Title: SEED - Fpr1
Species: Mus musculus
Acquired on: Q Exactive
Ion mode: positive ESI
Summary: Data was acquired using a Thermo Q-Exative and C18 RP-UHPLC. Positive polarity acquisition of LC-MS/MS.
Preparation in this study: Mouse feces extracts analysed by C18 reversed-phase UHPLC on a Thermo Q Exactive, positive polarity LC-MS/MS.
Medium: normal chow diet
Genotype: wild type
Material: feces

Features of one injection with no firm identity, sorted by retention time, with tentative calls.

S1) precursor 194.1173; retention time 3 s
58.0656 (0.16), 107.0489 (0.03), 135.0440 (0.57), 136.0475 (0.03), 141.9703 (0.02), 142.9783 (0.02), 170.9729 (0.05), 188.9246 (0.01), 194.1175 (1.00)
[M]+ of C11H16NO2; best candidate, uncertain: (4-carboxyphenyl)methyl-trimethylazanium, C[N+](C)(C)Cc1ccc(C(=O)O)cc1.
Chance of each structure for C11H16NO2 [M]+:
(4-carboxyphenyl)methyl-trimethylazanium, C[N+](C)(C)Cc1ccc(C(=O)O)cc1 57%
(3-carboxyphenyl)methyl-trimethylazanium, C[N+](C)(C)Cc1cccc(C(=O)O)c1 6%
other 37%
Peak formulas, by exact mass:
58.0656 C3H8N+
107.0489 C7H7O+
135.0440 C8H7O2+
194.1175 precursor

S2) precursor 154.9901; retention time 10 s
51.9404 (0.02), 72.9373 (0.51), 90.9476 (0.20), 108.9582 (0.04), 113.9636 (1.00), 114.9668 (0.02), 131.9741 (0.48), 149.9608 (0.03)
Likely inorganic or metal-containing ion.

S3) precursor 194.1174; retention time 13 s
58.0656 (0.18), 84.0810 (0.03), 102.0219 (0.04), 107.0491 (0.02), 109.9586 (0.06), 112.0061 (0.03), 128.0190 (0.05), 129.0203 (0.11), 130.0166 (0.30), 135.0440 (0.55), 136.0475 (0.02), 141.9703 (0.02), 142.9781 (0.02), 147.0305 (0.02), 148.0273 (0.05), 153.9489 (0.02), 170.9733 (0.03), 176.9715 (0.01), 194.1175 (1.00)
Best ion formula, uncertain: C11H16NO2+.
Chance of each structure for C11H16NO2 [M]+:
(4-carboxyphenyl)methyl-trimethylazanium, C[N+](C)(C)Cc1ccc(C(=O)O)cc1 26%
other 74%
Peak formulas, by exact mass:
58.0656 C3H8N+
84.0810 C5H10N+
107.0491 C7H7O+
135.0440 C8H7O2+
194.1175 precursor

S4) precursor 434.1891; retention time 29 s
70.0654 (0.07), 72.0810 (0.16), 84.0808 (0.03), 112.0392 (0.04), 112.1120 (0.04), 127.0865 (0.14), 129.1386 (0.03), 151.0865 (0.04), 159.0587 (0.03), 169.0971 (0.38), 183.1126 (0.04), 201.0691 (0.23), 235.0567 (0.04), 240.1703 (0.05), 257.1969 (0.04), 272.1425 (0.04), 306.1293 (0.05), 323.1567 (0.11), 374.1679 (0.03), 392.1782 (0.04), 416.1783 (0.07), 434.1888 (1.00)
Ion C17H32N5O4S2+, likely [M+H]+ of C17H31N5O4S2; structure open. Class: Carboxylic acids and derivatives.
Peak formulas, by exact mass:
70.0654 C4H8N+
72.0810 C4H10N+
84.0808 C5H10N+
112.0392 C5H6NO2+
112.1120 C7H14N+
127.0865 C6H11N2O+
129.1386 C7H17N2+
151.0865 C8H11N2O+
159.0587 C6H11N2OS+
169.0971 C8H13N2O2+
183.1126 C9H15N2O2+
240.1703 C12H22N3O2+
257.1969 C12H25N4O2+
272.1425 C12H22N3O2S+
306.1293 C12H24N3O2S2+
323.1567 C12H27N4O2S2+
374.1679 C15H28N5O2S2+
392.1782 C15H30N5O3S2+
416.1783 C17H30N5O3S2+
434.1888 precursor

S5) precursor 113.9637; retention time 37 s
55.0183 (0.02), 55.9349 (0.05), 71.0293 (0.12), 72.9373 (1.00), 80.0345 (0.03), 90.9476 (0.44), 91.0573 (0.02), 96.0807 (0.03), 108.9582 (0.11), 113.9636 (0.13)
Likely iron adduct ion: FeC2H4NO+.

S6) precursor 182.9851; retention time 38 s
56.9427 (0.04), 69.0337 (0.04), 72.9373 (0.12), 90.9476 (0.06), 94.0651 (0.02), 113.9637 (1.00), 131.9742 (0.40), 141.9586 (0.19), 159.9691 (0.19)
Likely inorganic or metal-containing ion.

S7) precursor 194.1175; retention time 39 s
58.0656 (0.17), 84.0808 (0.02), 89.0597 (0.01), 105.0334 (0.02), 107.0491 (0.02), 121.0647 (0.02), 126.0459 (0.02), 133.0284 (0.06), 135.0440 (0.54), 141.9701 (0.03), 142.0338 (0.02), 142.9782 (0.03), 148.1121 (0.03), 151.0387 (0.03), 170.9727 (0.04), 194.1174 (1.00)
[M]+ of C11H16NO2; best candidate, uncertain: (4-carboxyphenyl)methyl-trimethylazanium, C[N+](C)(C)Cc1ccc(C(=O)O)cc1.
Chance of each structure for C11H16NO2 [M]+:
(4-carboxyphenyl)methyl-trimethylazanium, C[N+](C)(C)Cc1ccc(C(=O)O)cc1 54%
(3-carboxyphenyl)methyl-trimethylazanium, C[N+](C)(C)Cc1cccc(C(=O)O)c1 6%
other 40%
Peak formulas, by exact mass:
58.0656 C3H8N+
105.0334 C7H5O+
107.0491 C7H7O+
135.0440 C8H7O2+
148.1121 C10H14N+
194.1174 precursor

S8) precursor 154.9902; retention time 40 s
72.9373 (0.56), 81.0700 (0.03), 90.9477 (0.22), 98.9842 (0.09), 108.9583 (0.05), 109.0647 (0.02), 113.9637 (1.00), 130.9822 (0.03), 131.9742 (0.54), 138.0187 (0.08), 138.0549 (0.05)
Likely inorganic or metal-containing ion.

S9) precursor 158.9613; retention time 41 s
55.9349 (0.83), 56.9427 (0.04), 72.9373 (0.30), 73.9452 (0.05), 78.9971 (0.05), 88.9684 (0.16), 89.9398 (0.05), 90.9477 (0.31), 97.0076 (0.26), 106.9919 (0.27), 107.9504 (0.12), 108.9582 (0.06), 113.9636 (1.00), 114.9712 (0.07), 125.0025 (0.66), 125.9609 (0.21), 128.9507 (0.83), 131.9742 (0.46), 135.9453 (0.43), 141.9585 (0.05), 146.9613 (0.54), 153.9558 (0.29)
Likely inorganic or metal-containing ion.

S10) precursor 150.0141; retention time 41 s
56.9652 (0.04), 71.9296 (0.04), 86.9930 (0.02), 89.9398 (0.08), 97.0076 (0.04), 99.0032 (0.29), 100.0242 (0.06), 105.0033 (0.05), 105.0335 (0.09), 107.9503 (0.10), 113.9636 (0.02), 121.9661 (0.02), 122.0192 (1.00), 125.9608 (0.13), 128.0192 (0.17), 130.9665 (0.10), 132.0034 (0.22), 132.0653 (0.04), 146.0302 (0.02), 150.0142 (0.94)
Precursor loses H2O to 132.0034, CO to 122.0192.

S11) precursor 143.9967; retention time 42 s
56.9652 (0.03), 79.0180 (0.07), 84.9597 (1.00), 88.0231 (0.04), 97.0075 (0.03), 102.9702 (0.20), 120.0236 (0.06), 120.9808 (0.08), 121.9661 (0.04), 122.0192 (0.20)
Likely inorganic or metal-containing ion.

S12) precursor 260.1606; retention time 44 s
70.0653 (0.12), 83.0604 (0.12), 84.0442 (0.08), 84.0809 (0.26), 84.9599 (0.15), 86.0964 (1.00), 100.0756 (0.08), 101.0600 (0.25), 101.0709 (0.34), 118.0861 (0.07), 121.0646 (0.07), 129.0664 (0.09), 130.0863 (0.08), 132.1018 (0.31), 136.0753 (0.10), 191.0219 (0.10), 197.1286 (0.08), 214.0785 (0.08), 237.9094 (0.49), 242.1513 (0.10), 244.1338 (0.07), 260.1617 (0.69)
Ion C11H22N3O4+, likely [M+H]+ of C11H21N3O4; structure open.
Peak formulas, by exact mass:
70.0653 C4H8N+
83.0604 C4H7N2+
84.0442 C4H6NO+
84.0809 C5H10N+
86.0964 C5H12N+
100.0756 C5H10NO+
101.0600 C5H9O2+
101.0709 C4H9N2O+
118.0861 C5H12NO2+
121.0646 C8H9O+
129.0664 C5H9N2O2+
130.0863 C6H12NO2+
132.1018 C6H14NO2+
136.0753 C8H10NO+
197.1286 C10H17N2O2+
260.1617 precursor

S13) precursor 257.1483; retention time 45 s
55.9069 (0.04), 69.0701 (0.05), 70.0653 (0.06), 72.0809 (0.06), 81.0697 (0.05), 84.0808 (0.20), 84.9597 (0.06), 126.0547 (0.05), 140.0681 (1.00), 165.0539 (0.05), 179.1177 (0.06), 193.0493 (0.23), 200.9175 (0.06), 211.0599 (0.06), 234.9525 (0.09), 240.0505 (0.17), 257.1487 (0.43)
By mass alone: 84.0808 C5H10N+, 72.0809 C4H10N+, 70.0653 C4H8N+, 69.0701 C5H9+.

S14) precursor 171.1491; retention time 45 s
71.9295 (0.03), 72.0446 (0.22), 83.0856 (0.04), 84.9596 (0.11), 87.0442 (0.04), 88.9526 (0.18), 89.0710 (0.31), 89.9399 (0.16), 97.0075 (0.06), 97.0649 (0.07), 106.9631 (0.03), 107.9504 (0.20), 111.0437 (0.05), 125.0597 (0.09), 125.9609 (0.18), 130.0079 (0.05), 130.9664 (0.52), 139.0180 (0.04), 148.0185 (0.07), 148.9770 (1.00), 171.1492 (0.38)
Best ion formula, uncertain: C9H19N2O+. Much of the strong signal is not assigned to this ion.

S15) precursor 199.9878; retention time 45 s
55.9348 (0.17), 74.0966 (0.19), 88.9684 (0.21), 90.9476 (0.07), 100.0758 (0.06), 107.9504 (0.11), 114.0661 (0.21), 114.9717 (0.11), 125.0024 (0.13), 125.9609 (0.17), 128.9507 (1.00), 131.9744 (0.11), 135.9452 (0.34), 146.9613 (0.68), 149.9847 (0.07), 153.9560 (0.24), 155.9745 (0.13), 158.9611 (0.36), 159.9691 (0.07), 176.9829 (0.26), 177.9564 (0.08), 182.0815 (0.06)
Likely inorganic or metal-containing ion.
